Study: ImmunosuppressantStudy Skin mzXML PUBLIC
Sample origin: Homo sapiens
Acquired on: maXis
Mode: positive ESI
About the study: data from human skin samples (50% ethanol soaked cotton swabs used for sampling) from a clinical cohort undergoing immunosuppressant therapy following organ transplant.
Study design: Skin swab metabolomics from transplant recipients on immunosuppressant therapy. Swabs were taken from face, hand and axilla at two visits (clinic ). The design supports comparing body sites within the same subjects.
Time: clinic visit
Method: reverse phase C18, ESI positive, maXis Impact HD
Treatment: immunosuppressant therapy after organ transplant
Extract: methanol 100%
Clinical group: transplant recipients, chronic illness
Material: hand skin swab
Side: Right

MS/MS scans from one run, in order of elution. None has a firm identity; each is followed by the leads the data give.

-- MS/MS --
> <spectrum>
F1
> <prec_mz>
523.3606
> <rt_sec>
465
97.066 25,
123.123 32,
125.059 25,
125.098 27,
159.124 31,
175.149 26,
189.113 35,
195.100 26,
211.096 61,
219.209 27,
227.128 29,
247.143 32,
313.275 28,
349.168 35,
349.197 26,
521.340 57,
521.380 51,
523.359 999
Ion formula C28H52NaO7+; adduct and structure open. A better scan would help confirm this.

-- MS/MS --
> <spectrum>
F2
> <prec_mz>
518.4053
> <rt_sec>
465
97.102 365 C7H13+,
105.069 74,
107.087 124,
117.072 74,
123.117 157 C9H15+,
125.095 371 C8H13O+,
171.101 99 C9H15O3+,
175.091 109,
189.112 446 C9H17O4+,
227.128 999 C12H19O4+,
239.239 165,
245.139 471 C12H21O5+,
313.273 611 C19H37O3+,
314.278 91,
320.236 72,
483.367 508 C28H51O6+ (H2O + NH3 lost),
484.366 175 C27H50NO6+ (CH6O lost),
515.360 87
Best ion formula, uncertain: C28H56NO7+.

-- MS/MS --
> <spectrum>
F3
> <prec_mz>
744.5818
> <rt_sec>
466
89.060 645 C4H9O2+,
117.091 182 C6H13O2+,
131.066 100,
133.086 999 C6H13O3+,
141.092 149,
177.112 930 C8H17O4+,
219.123 122 C10H19O5+,
221.135 166,
225.110 118,
225.260 141,
239.142 132 C17H19O+,
269.282 122,
283.176 196 C12H27O7+,
313.309 281 C20H41O2+,
503.304 148 C22H47O12+,
727.556 280 C38H79O12+ (NH3 lost),
728.558 228,
744.579 316 C38H82NO12+ (precursor)
Tentatively CCCCCCCCCCCCCCCCOCCOCCOCCOCCOCCOCCOCCOCCOCCOCCOCCO or a related isomer (C38H78O12, [M+NH4]+).
Candidates for C38H78O12 [M+NH4]+, with the chance of each: 43% CCCCCCCCCCCCCCCCOCCOCCOCCOCCOCCOCCOCCOCCOCCOCCOCCO | 57% something else

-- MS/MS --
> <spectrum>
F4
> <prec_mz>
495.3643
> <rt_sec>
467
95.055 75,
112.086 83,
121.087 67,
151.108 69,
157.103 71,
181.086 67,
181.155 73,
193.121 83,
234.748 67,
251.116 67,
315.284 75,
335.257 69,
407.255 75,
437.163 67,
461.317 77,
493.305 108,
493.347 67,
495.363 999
Best ion formula, uncertain: C27H52NaO6+. Another ion of the same compound would help confirm this.

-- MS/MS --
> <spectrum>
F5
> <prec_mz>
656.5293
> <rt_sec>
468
89.059 417,
117.091 139 C6H13O2+,
133.086 999,
134.090 152,
139.077 113,
177.112 458,
211.094 176,
221.139 115,
226.259 111,
293.181 111,
313.273 119 C19H37O3+,
313.308 145,
415.253 154 C18H39O10+,
455.363 111,
639.500 230 C34H71O10+ (NH3 lost),
653.470 185,
654.475 158,
656.530 185 C34H74NO10+ (precursor)
Tentatively CCCCCCCCCCCCCCCCOCCOCCOCCOCCOCCOCCOCCOCCOCCO or a related isomer (C34H70O10, [M+NH4]+). Class: Organooxygen compounds.
Candidates for C34H70O10 [M+NH4]+, with the chance of each: 43% CCCCCCCCCCCCCCCCOCCOCCOCCOCCOCCOCCOCCOCCOCCO | 57% something else

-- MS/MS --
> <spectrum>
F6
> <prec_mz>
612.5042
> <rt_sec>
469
87.042 127,
89.059 411,
97.100 263,
127.150 124,
133.085 999,
155.177 122,
175.099 129 C11H13NO+•,
175.144 139,
177.112 540,
221.141 129,
283.180 182 C15H25NO4+•,
291.153 117,
313.310 158 C20H41O2+,
317.175 115,
327.197 127,
371.230 263 C16H35O9+,
595.475 220 C32H67O9+ (NH3 lost),
609.429 120
Tentatively CCCCCCCCCCCCCCCCOCCOCCOCCOCCOCCOCCOCCOCCO or a related isomer (C32H66O9, [M+NH4]+). Class: Organooxygen compounds.
Candidates for C32H66O9 [M+NH4]+, with the chance of each: 68% CCCCCCCCCCCCCCCCOCCOCCOCCOCCOCCOCCOCCOCCO | 32% something else

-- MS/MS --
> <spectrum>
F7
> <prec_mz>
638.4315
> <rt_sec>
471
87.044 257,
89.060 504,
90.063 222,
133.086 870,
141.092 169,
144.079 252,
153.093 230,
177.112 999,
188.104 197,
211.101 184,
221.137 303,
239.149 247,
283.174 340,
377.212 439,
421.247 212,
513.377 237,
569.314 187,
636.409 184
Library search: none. Formula: undetermined. Fragments with one fitting formula: 141.092 C8H13O2+, 133.086 C6H13O3+, 89.060 C4H9O2+, 87.044 C4H7O2+. Possible markers: 133.086 (polyethylene glycol unit), 89.060 (polyethylene glycol unit).

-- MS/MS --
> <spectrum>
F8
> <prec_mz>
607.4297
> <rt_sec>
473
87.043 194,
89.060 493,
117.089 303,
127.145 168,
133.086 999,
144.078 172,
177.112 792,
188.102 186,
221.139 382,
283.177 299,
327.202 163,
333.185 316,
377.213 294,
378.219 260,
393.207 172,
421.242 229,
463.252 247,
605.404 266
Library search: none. Formula: undetermined. Fragments with one fitting formula: 89.060 C4H9O2+, 87.043 C4H7O2+. Possible markers: 89.060 (polyethylene glycol unit).

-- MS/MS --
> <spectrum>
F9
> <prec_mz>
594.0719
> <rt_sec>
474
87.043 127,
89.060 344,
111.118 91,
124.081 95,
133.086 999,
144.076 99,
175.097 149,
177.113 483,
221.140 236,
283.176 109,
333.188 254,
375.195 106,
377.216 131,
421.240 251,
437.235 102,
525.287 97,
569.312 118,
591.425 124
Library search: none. Formula: undetermined. Fragments with one fitting formula: 133.086 C6H13O3+, 111.118 C8H15+, 89.060 C4H9O2+, 87.043 C4H7O2+. Possible markers: 133.086 (polyethylene glycol unit), 89.060 (polyethylene glycol unit).

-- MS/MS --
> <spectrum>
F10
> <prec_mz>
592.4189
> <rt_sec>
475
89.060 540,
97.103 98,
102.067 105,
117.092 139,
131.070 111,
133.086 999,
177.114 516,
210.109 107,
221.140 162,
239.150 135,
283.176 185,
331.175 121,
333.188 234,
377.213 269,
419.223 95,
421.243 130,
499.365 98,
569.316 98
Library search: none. Formula: undetermined. Fragments with one fitting formula: 117.092 C6H13O2+, 89.060 C4H9O2+. Possible markers: 89.060 (polyethylene glycol unit).

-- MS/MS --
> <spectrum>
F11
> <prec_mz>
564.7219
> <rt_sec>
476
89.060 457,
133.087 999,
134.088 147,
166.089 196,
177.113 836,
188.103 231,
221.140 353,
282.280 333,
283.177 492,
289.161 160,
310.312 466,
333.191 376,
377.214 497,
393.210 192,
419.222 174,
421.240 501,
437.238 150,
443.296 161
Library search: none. Formula: undetermined. Fragments with one fitting formula: 133.087 C6H13O3+, 89.060 C4H9O2+. Possible markers: 133.087 (polyethylene glycol unit), 89.060 (polyethylene glycol unit).

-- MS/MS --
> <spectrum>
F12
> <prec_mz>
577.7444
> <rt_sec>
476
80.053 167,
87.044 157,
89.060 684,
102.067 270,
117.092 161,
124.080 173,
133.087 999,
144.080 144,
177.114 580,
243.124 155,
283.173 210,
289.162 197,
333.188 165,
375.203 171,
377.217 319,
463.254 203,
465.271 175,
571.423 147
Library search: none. Formula: undetermined. Fragments with one fitting formula: 144.080 C10H10N+, 133.087 C6H13O3+, 117.092 C6H13O2+, 89.060 C4H9O2+, 87.044 C4H7O2+. Possible markers: 133.087 (polyethylene glycol unit), 89.060 (polyethylene glycol unit).

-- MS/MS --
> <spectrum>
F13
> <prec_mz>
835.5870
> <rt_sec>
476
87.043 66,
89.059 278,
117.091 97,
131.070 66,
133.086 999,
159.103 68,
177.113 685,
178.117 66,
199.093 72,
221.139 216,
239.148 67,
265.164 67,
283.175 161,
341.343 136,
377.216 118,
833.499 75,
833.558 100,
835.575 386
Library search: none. Formula: undetermined. Fragments with one fitting formula: 159.103 C8H15O3+, 89.059 C4H9O2+, 87.043 C4H7O2+. Possible markers: 89.059 (polyethylene glycol unit).

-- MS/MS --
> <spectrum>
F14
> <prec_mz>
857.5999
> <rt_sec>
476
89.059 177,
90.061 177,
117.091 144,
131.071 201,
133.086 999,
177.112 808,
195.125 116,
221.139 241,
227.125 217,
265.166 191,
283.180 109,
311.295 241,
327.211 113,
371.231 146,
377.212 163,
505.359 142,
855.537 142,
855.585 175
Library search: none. Formula: undetermined. Fragments with one fitting formula: 131.071 C6H11O3+, 89.059 C4H9O2+. Possible markers: 89.059 (polyethylene glycol unit).

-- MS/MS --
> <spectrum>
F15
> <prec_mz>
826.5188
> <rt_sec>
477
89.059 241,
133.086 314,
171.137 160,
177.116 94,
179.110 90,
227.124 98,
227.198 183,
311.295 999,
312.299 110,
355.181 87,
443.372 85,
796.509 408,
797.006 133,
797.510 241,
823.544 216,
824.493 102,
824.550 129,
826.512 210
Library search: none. Formula: undetermined. Mass differences fit CH2O to 796.509. Fragments with one fitting formula: 89.059 C4H9O2+. Possible markers: 89.059 (polyethylene glycol unit).

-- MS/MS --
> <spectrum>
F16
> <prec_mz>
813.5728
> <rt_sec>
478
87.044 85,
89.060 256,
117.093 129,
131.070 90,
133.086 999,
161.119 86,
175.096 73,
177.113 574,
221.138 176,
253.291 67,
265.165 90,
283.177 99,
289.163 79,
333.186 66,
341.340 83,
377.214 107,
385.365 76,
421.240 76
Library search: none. Formula: undetermined. Fragments with one fitting formula: 89.060 C4H9O2+, 87.044 C4H7O2+. Possible markers: 89.060 (polyethylene glycol unit).

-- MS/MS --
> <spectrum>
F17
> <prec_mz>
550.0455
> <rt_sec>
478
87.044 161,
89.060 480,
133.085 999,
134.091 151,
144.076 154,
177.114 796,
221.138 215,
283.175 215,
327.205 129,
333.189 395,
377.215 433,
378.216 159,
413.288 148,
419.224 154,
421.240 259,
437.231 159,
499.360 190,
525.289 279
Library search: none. Formula: undetermined. Fragments with one fitting formula: 144.076 C5H10N3O2+, 89.060 C4H9O2+, 87.044 C4H7O2+. Possible markers: 89.060 (polyethylene glycol unit).

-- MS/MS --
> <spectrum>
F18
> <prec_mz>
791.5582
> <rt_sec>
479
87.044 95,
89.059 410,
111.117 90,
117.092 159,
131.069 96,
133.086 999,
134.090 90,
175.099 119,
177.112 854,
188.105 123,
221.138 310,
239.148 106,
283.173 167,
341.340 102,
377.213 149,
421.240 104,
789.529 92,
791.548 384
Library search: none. Formula: undetermined. Fragments with one fitting formula: 133.086 C6H13O3+, 117.092 C6H13O2+, 111.117 C8H15+, 89.059 C4H9O2+, 87.044 C4H7O2+. Possible markers: 133.086 (polyethylene glycol unit), 89.059 (polyethylene glycol unit).

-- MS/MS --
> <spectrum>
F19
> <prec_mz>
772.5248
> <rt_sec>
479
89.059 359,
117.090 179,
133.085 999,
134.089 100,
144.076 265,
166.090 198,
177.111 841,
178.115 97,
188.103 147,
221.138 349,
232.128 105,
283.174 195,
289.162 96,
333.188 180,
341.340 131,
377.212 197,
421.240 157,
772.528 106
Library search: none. Formula: undetermined. Fragments with one fitting formula: 144.076 C5H10N3O2+, 89.059 C4H9O2+. Possible markers: 89.059 (polyethylene glycol unit).

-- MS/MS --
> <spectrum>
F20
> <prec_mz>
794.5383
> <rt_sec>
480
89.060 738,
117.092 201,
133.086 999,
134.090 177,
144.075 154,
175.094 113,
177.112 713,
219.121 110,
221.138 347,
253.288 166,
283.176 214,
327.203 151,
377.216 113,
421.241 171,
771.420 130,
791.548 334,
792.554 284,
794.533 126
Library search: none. Formula: undetermined. Fragments with one fitting formula: 117.092 C6H13O2+, 89.060 C4H9O2+. Possible markers: 89.060 (polyethylene glycol unit).

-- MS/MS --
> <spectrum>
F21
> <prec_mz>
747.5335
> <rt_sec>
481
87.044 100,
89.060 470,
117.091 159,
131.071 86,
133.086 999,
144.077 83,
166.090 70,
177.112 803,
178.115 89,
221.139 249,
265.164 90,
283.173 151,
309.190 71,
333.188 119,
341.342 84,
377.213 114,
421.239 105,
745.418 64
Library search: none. Formula: undetermined. Fragments with one fitting formula: 131.071 C6H11O3+, 89.060 C4H9O2+, 87.044 C4H7O2+. Possible markers: 89.060 (polyethylene glycol unit).

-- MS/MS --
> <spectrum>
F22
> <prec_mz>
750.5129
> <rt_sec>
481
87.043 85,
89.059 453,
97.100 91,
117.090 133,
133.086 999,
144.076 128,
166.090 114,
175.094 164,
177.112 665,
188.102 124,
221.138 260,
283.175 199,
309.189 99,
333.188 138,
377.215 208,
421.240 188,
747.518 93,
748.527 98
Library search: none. Formula: undetermined. Fragments with one fitting formula: 144.076 C5H10N3O2+, 89.059 C4H9O2+, 87.043 C4H7O2+. Possible markers: 89.059 (polyethylene glycol unit).

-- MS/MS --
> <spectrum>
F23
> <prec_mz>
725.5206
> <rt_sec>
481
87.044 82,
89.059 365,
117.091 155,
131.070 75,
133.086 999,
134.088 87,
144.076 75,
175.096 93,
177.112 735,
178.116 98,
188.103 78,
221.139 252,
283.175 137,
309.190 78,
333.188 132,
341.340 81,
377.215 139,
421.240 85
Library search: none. Formula: undetermined. Fragments with one fitting formula: 144.076 C5H10N3O2+, 89.059 C4H9O2+, 87.044 C4H7O2+. Possible markers: 89.059 (polyethylene glycol unit).

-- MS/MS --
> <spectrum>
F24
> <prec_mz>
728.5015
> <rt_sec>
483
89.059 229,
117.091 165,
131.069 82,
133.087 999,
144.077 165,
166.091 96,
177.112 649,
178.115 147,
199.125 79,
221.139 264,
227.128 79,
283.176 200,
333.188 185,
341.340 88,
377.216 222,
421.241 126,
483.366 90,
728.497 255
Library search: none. Formula: undetermined. Fragments with one fitting formula: 133.087 C6H13O3+, 89.059 C4H9O2+. Possible markers: 133.087 (polyethylene glycol unit), 89.059 (polyethylene glycol unit).

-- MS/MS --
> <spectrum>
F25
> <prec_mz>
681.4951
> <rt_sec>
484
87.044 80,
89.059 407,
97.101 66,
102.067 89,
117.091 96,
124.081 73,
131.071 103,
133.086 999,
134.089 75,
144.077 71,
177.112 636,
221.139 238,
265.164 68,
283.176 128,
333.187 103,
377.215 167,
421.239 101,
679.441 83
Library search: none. Formula: undetermined. Fragments with one fitting formula: 144.077 C5H10N3O2+, 131.071 C6H11O3+, 117.091 C6H13O2+, 97.101 C7H13+, 89.059 C4H9O2+, 87.044 C4H7O2+. Possible markers: 89.059 (polyethylene glycol unit).
